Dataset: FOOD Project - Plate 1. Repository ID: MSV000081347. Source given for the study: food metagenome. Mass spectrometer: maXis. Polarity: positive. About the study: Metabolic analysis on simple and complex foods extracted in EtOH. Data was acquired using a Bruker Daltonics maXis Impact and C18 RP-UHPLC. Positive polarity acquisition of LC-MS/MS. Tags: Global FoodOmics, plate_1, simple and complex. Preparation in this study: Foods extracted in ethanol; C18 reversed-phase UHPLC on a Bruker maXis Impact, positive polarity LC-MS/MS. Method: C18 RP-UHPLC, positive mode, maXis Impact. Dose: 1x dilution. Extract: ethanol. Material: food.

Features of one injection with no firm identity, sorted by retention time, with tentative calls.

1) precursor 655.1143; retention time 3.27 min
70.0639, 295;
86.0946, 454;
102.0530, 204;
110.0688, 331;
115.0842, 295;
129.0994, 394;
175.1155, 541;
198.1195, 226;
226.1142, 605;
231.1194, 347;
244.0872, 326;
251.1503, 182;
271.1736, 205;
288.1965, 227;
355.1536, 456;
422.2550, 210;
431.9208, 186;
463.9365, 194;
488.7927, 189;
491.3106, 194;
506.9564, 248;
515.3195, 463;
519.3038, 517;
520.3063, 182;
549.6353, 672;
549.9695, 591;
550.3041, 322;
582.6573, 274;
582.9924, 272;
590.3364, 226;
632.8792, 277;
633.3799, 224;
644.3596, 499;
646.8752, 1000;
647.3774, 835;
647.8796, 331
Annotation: Fragments with one fitting formula: 70.0639 C4H8N+. Formula: undetermined. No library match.

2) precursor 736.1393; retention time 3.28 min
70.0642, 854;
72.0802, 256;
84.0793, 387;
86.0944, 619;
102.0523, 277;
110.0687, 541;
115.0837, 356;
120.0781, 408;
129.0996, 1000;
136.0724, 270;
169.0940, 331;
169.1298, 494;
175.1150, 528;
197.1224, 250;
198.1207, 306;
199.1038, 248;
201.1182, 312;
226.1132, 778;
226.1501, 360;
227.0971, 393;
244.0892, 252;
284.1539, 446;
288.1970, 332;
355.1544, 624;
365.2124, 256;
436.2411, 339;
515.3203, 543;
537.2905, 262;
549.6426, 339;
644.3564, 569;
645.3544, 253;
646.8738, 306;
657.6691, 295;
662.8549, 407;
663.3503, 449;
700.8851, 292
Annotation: Fragments with one fitting formula: 72.0802 C4H10N+, 70.0642 C4H8N+. Formula: undetermined. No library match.

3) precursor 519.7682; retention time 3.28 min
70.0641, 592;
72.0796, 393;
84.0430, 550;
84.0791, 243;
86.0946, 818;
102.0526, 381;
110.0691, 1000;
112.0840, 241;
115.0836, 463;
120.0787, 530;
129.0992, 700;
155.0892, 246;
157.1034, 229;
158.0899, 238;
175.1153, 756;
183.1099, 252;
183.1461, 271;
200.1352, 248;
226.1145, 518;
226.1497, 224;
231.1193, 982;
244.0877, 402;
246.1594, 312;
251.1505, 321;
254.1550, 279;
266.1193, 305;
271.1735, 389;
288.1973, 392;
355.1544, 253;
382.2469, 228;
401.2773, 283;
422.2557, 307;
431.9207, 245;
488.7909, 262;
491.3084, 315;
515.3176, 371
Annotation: Fragments with one fitting formula: 72.0796 C4H10N+, 70.0641 C4H8N+. Formula: undetermined. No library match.

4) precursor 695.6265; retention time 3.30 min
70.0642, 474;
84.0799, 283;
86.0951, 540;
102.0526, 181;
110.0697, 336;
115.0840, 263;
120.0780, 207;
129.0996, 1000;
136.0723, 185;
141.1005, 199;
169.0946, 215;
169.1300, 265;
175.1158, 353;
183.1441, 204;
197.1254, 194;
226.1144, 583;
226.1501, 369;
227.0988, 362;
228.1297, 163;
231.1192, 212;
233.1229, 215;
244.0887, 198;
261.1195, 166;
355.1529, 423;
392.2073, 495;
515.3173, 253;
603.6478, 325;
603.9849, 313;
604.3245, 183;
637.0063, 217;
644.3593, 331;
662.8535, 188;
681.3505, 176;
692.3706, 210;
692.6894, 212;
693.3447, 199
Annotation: Fragments with one fitting formula: 86.0951 C5H12N+, 84.0799 C5H10N+, 70.0642 C4H8N+. Formula: undetermined. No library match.

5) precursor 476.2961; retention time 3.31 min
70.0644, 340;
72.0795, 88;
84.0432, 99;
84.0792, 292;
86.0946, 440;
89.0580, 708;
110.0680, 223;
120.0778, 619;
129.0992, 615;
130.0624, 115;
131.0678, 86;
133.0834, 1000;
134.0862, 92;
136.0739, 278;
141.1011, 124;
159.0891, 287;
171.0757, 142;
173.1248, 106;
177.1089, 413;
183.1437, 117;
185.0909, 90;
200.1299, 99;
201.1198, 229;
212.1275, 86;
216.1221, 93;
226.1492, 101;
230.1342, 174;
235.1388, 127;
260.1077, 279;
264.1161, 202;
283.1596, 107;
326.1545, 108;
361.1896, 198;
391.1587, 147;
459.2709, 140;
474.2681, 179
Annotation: Losses from the precursor: NH3 to 459.2709. Fragments with one fitting formula: 72.0795 C4H10N+, 70.0644 C4H8N+. Formula: undetermined. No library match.

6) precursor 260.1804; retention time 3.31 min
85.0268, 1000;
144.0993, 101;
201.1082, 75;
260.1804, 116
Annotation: Tentative formulas, best first: C12H26N3OS+, score 0.09. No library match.

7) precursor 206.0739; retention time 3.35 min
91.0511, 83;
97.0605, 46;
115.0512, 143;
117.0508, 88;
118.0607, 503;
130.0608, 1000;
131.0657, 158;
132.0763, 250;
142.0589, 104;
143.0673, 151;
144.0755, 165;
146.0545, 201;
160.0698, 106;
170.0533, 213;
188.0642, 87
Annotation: Losses from the precursor: 2 H2O to 170.0533, CH2O2 + H2O to 142.0589. Formula: undetermined. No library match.

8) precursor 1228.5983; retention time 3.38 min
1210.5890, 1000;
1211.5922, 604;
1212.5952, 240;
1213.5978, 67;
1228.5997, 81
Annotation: Ion C56H94NO28+, likely [M+H]+ of C56H93NO28; structure open.
Peak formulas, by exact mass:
1210.5890 C56H92NO27+ (loss of H2O)
1228.5997 precursor
